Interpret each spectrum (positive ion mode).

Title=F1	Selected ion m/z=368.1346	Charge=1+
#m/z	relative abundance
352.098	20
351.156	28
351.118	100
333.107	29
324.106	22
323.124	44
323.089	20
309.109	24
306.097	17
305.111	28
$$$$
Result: Likely metal adduct ion. tR 96 s.

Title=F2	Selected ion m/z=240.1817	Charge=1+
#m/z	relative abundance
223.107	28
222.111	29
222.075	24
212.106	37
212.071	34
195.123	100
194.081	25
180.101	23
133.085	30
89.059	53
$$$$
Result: Neutral losses: C2H7N to 195.123. No formula scored well. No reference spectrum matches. tR 99 s.

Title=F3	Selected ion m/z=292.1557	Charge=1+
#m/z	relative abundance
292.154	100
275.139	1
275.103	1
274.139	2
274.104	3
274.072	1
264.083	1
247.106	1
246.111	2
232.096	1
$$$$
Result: No formula scored well. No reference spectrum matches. tR 118 s.

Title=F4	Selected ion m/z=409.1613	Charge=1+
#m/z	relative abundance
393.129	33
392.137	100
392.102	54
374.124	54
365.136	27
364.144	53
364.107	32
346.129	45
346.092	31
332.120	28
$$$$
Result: Neutral losses: H2O + NH3 to 374.124. No formula scored well. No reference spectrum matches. tR 121 s.

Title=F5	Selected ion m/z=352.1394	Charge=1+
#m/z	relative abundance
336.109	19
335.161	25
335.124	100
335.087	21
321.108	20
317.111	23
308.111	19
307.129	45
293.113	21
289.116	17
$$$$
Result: Likely metal adduct ion. tR 125 s.

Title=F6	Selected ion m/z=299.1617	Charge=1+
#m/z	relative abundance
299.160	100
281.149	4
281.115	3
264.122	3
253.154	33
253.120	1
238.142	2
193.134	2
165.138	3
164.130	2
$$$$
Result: Neutral losses: H2O to 281.149. Fragments with one fitting formula: 165.138 C10H17N2+. No formula scored well. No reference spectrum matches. tR 133 s.

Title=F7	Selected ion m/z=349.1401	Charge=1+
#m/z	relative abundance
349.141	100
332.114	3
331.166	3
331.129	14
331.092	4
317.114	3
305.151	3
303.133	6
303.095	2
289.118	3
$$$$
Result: Neutral losses: H2O to 331.129, CH4O to 317.114, CH2O2 to 303.133, C2H4O2 to 289.118. No formula scored well. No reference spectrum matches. tR 142 s.

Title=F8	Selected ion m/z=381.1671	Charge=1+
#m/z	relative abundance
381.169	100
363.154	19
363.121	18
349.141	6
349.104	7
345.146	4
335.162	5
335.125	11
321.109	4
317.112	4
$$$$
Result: Likely metal adduct ion. tR 157 s.

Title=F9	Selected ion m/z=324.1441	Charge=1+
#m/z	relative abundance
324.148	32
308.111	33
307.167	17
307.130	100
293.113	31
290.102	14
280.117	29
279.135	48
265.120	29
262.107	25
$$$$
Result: No formula scored well. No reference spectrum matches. tR 158 s.

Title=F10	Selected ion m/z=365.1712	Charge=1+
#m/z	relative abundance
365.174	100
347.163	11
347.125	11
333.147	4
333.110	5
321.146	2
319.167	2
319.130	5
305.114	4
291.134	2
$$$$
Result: Neutral losses: C2H6O to 319.130. No formula scored well. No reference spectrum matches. tR 171 s.

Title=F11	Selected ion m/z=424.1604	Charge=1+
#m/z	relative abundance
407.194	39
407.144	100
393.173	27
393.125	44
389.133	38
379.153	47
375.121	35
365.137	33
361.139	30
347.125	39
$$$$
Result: No formula scored well. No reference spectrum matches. tR 172 s.

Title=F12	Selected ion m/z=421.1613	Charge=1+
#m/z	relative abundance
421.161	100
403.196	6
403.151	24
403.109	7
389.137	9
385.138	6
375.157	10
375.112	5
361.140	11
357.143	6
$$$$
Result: Neutral losses: H2O to 403.151, 2 H2O to 385.138, C2H4O2 to 361.140. Best ion formula, uncertain: C23H26NaO6+. This scan alone may not settle the call. tR 173 s.

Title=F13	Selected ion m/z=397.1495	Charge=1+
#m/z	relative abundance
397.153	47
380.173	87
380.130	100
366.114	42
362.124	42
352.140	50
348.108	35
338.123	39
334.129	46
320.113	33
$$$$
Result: Likely metal adduct ion. This scan alone may not settle the call. tR 175 s.

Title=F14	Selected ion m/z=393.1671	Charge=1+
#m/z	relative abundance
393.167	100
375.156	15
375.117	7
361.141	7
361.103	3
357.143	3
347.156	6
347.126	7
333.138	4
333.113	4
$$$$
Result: Neutral losses: H2O to 375.156, CH4O to 361.141. Best ion formula, uncertain: C22H26NaO5+. This scan alone may not settle the call. tR 177 s.

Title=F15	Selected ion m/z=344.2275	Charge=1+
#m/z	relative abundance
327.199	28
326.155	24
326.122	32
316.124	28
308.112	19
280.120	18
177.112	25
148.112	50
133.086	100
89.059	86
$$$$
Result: Composition C14H34NO8+; not identified further. tR 179 s.

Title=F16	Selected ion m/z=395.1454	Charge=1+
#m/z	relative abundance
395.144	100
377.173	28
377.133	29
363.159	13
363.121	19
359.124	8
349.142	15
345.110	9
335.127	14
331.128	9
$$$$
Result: Neutral losses: H2O to 377.133, 2 H2O to 359.124. Best ion formula, uncertain: C21H24NaO6+. This scan alone may not settle the call. tR 180 s.

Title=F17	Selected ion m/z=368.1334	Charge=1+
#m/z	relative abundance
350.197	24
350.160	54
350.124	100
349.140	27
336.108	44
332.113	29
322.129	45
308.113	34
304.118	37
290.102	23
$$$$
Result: Likely metal adduct ion. This scan alone may not settle the call. tR 183 s.

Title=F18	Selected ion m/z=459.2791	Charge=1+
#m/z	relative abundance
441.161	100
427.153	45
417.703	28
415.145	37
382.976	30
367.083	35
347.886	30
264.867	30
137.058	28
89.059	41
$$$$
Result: Best ion formula, uncertain: C20H43O11+. tR 219 s.

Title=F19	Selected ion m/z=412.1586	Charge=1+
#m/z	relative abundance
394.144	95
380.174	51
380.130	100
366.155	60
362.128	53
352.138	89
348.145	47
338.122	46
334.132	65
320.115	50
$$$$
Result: Neutral losses: C2H4O2 to 352.138. Best ion formula, uncertain: C19H26NO9+. Another ion of the same compound would help confirm this. tR 232 s.

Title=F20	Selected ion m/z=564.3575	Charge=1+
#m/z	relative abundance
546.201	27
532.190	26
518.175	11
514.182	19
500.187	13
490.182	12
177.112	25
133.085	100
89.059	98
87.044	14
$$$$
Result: Likely dodecaethylene glycol, OCCOCCOCCOCCOCCOCCOCCOCCOCCOCCOCCOCCO (C24H50O13, [M+NH4]+). Likely class: Organooxygen compounds. tR 239 s.
Candidates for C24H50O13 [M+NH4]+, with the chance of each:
0.83 dodecaethylene glycol, OCCOCCOCCOCCOCCOCCOCCOCCOCCOCCOCCOCCO
0.04 COC(COCCOCCOCCOCCOCCOCCOCCOCCOCCOCCO)OC
0.13 something else

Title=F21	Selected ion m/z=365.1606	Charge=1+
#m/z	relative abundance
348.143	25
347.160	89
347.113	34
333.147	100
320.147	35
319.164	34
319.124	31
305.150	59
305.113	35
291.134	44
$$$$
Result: Likely metal adduct ion. tR 256 s.

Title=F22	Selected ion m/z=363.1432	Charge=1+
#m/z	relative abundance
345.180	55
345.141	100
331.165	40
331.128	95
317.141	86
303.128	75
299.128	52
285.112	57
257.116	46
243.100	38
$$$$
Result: Neutral losses: CH2O2 + H2O to 299.128. No formula scored well. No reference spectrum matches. tR 263 s.

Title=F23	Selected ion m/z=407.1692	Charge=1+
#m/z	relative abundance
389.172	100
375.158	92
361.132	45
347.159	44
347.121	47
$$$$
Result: Composition C21H27O8+; not identified further. This scan alone may not settle the call. tR 264 s.

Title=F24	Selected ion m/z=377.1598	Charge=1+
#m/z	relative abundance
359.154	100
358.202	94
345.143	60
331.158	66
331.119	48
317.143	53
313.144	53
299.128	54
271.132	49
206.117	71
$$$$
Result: Neutral losses: CH2O2 + H2O to 313.144. Best ion formula, uncertain: C20H25O7+. This scan alone may not settle the call. tR 265 s.

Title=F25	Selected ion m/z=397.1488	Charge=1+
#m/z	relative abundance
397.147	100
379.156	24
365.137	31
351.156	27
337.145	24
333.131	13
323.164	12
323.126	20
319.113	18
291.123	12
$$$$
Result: Best ion formula, uncertain: C19H25O9+. This scan alone may not settle the call. tR 272 s.

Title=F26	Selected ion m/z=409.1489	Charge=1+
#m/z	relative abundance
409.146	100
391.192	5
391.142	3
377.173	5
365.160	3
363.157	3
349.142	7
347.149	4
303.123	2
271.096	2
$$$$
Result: Composition C20H25O9+; not identified further. This scan alone may not settle the call. tR 286 s.

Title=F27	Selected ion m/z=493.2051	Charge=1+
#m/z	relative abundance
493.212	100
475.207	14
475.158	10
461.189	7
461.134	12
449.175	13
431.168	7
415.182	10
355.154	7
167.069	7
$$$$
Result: Best ion formula, uncertain: C25H33O10+. This scan alone may not settle the call. tR 345 s.

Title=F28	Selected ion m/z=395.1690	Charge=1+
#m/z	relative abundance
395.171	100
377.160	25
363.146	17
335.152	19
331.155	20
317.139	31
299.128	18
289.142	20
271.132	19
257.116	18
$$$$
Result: Ranked ion formulas (unconfirmed): C21H23N4O4+ (score 0.10, explains 85%). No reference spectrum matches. tR 348 s.

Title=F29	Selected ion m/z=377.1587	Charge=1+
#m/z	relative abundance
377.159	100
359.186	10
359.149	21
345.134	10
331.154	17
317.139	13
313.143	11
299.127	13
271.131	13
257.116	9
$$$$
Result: Neutral losses: CH2O2 + H2O to 313.143. Ion C20H25O7+, likely [M+H]+ of C20H24O7; structure open. tR 362 s.

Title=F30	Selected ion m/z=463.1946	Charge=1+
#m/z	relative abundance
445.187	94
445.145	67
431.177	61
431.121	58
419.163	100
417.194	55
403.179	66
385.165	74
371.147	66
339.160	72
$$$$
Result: Best ion formula, uncertain: C24H31O9+. tR 366 s.
Candidates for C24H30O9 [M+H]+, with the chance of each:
0.20 COC(=O)C1CC(OC(C)=O)C(=O)C2C1(C)CCC1C(=O)OC(C(O)c3ccco3)CC12C
0.14 COC(=O)C1CC(OC(C)=O)C(=O)C2C1(C)CCC1C(=O)OC(c3ccoc3CO)CC12C
0.66 something else

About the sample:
Source given for the study: environmental samples
MS platform: Q Exactive
Setting: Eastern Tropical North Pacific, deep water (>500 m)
Material: deep seawater dissolved organic matter
Data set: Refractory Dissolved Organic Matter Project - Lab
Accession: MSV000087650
